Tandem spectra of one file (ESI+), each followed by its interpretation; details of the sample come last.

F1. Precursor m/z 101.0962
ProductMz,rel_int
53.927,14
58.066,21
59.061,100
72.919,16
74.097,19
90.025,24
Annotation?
Small ions: 59.061 C2H7N2+, 58.066 C3H8N+. Elutes at 11.8 min.

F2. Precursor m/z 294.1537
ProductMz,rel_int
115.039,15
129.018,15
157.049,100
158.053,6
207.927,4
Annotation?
Likely Triethyl citrate, CCOC(=O)CC(O)(CC(=O)OCC)C(=O)OCC (C12H20O7, [M+NH4]+). Class: Carboxylic acids and derivatives. Estimated probability 0.87. Elutes at 11.9 min.
Assigned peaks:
  115.039 C5H7O3+
  129.018 C5H5O4+
  157.049 C7H9O4+
Ranked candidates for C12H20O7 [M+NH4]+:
  Triethyl citrate, CCOC(=O)CC(O)(CC(=O)OCC)C(=O)OCC 87%
  none of these 13%

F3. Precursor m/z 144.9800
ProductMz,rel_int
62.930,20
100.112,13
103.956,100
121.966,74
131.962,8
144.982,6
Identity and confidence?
Likely inorganic or metal-containing ion. Estimated probability 0.80. Elutes at 11.9 min.

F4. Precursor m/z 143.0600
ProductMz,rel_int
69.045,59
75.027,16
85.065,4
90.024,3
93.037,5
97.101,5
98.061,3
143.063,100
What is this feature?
Small ions: 69.045 C3H5N2+. Tentative formulas, best first: C9H7N2+ (score 0.89, explains 40%). If right, neutral C9H6N2, [M+H]+. Elutes at 11.9 min.

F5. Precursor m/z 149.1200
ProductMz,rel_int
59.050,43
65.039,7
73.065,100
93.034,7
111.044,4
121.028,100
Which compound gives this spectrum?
Unknown. Elutes at 11.9 min.

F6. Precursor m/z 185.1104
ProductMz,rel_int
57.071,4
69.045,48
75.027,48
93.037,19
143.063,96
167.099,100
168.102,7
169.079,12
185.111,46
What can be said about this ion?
Mass differences fit H2O to 167.099, C3H6 to 143.063. Small ions: 69.045 C3H5N2+. Elutes at 11.9 min.

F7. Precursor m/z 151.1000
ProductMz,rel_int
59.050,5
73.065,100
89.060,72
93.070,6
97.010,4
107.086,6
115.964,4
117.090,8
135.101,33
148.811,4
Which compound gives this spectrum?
Small ions: 107.086 C8H11+, 93.070 C7H9+. Elutes at 11.9 min.

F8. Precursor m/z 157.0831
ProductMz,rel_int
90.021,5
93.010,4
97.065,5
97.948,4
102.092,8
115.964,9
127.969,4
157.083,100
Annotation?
Best ion formula, uncertain: C6H14NaO3+. This ion alone may not settle the call. Elutes at 11.9 min.

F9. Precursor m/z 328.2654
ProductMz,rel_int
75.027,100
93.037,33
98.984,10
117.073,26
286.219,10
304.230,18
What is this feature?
Mass differences fit C3H6 to 286.219. Tentative formulas, best first: C19H38NOS+ (score 0.52, explains 62%). If right, neutral C19H37NOS, [M+H]+. If C19H38NOS+: assigned ions: 286.219 C16H32NOS+, 117.073 C6H13S+, 93.037 C3H9OS+, 75.027 C3H7S+. Elutes at 11.9 min.

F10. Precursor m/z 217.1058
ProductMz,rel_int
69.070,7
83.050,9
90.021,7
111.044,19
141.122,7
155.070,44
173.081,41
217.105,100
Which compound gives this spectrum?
Tentative formulas, best first: C10H17O5+ (score 0.81, explains 82%). If right, neutral C10H16O5, [M+H]+. If C10H17O5+: fragments: 173.081 C8H13O4+, 155.070 C8H11O3+, 111.044 C6H7O2+, 83.050 C5H7O+, 69.070 C5H9+. Elutes at 12.1 min.

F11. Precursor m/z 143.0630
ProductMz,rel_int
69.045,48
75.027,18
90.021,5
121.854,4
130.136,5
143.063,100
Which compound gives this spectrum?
Best ion formula, uncertain: C6H11N2S+. Estimated probability 0.54. Elutes at 12.2 min.
Assigned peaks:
  69.045 C3H5N2+
  75.027 C3H7S+
  143.063 precursor
Ranked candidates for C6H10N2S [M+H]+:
  3-imidazol-1-ylpropane-1-thiol, SCCCn1ccnc1 39%
  none of these 61%

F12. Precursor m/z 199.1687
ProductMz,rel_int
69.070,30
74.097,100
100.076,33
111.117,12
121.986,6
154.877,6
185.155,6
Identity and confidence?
The ion is C12H23O2+. This scan alone may not settle the call. Some main peaks are unassigned, so the spectrum may be mixed. Elutes at 12.2 min.

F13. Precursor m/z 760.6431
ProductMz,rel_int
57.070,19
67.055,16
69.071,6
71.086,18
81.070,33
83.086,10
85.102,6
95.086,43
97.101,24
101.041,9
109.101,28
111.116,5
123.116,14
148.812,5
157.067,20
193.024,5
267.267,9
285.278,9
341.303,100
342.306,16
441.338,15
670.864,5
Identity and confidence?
Small ions: 123.116 C9H15+, 111.116 C8H15+, 109.101 C8H13+, 97.101 C7H13+, 95.086 C7H11+, 85.102 C6H13+, 83.086 C6H11+, 81.070 C6H9+, 71.086 C5H11+, 69.071 C5H9+, 67.055 C5H7+, 57.070 C4H9+. Elutes at 12.2 min.

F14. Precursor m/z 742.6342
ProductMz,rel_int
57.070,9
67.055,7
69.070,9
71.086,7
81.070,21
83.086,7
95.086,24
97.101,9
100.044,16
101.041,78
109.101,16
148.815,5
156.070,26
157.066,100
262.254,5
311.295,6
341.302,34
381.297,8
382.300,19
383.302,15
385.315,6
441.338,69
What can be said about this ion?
Small ions: 109.101 C8H13+, 97.101 C7H13+, 95.086 C7H11+, 83.086 C6H11+, 81.070 C6H9+, 71.086 C5H11+, 69.070 C5H9+, 67.055 C5H7+, 57.070 C4H9+. Elutes at 12.2 min.

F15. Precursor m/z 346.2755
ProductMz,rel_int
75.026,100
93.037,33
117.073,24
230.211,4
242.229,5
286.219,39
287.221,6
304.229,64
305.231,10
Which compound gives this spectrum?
Mass differences fit C3H6 to 304.229. Tentative formulas, best first: C19H40NO2S+ (score 0.11, explains 81%). Elutes at 12.2 min.

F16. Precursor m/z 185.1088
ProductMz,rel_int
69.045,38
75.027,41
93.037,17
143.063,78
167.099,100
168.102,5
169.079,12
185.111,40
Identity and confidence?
Mass differences fit H2O to 167.099, C3H6 to 143.063. Elutes at 12.3 min.

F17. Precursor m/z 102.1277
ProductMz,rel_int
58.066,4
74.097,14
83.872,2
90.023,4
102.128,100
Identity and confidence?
Likely formula C6H15N ([M+H]+, ion C6H16N+). Class: Organonitrogen compounds. Estimated probability 0.76. Elutes at 12.3 min.
Assigned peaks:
  58.066 C3H8N+
  74.097 C4H12N+
  102.128 precursor
Ranked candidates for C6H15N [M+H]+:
  Triethylamine, CCN(CC)CC 41%
  hexylamine, CCCCCCN 15%
  none of these 44%

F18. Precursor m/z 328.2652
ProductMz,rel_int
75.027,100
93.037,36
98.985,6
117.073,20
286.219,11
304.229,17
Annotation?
Mass differences fit C3H6 to 286.219. Tentative formulas, best first: C19H38NOS+ (score 0.47, explains 70%). Elutes at 12.3 min.

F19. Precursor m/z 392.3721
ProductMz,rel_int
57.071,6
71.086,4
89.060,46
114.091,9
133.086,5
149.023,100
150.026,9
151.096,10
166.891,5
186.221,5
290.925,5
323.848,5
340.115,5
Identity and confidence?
Best ion formula, uncertain: C22H50NO4+. This spectrum alone may not be enough to confirm it. Elutes at 12.3 min.

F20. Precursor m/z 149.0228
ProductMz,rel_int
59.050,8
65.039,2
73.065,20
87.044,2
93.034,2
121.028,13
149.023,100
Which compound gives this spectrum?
The ion is C8H5O3+. This scan alone may not settle the call. Elutes at 12.3 min.

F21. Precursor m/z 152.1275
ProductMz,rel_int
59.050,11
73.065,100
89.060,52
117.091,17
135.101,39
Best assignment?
Likely 2-(2-Ethoxyethoxy)ethanol, CCOCCOCCO (C6H14O3, [M+NH4]+). Class: Organooxygen compounds. Estimated probability 0.81. Elutes at 12.3 min.
Assigned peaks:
  59.050 C3H7O+
  73.065 C4H9O+ (piece *CCOCC)
  89.060 C4H9O2+
  117.091 C6H13O2+
  135.101 C6H15O3+
Ranked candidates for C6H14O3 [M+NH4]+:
  2-(2-Ethoxyethoxy)ethanol, CCOCCOCCO 81%
  none of these 19%

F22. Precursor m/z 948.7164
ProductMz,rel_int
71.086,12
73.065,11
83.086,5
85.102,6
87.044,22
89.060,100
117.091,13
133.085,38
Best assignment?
Likely formula C48H98O16 ([M+NH4]+, ion C48H102NO16+). Estimated probability 0.85. Elutes at 12.5 min.
Assigned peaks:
  71.086 C5H11+
  73.065 C4H9O+
  83.086 C6H11+
  85.102 C6H13+
  87.044 C4H7O2+
  89.060 C4H9O2+
  117.091 C6H13O2+
  133.085 C6H13O3+
Ranked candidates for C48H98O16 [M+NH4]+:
  CCCCCCCCCCCCCCCCCCOCCOCCOCCOCCOCCOCCOCCOCCOCCOCCOCCOCCOCCOCCOCCO 48%
  none of these 52%

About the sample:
Organisms in the study include: Bacteria, Fungi
Mass spectrometer: Q Exactive Plus
Preparation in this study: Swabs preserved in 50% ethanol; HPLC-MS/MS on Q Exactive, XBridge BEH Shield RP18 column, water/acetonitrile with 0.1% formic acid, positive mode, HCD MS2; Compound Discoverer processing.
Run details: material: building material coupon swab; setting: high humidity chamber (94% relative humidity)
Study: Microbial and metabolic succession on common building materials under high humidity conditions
